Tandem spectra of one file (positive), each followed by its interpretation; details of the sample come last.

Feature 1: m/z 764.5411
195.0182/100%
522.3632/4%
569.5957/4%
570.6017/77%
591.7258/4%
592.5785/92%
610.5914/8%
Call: Ion formula probably C40H79NO10P+. This scan alone may not settle the call. tR 970 s.

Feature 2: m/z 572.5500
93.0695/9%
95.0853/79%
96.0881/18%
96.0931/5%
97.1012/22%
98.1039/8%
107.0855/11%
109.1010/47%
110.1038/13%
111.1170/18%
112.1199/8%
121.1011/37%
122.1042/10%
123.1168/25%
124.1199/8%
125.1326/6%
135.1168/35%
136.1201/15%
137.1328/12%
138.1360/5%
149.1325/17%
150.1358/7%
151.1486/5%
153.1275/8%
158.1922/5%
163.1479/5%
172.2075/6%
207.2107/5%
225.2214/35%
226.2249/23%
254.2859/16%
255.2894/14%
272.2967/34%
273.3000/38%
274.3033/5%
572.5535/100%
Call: Small ions: 163.1479 C12H19+, 153.1275 C10H17O+, 151.1486 C11H19+, 149.1325 C11H17+, 137.1328 C10H17+, 135.1168 C10H15+, 125.1326 C9H17+, 123.1168 C9H15+, 121.1011 C9H13+, 111.1170 C8H15+, 109.1010 C8H13+, 107.0855 C8H11+, 97.1012 C7H13+, 95.0853 C7H11+, 93.0695 C7H9+. Formula: undetermined. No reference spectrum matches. tR 970 s.

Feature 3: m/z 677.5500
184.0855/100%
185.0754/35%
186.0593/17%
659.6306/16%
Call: Ion formula probably C37H76N2O6P+. What was isolated is the M+2 isotope of that ion. tR 971 s.

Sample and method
Organism: Homo sapiens
Acquired on: LTQ Velos ETD
Sample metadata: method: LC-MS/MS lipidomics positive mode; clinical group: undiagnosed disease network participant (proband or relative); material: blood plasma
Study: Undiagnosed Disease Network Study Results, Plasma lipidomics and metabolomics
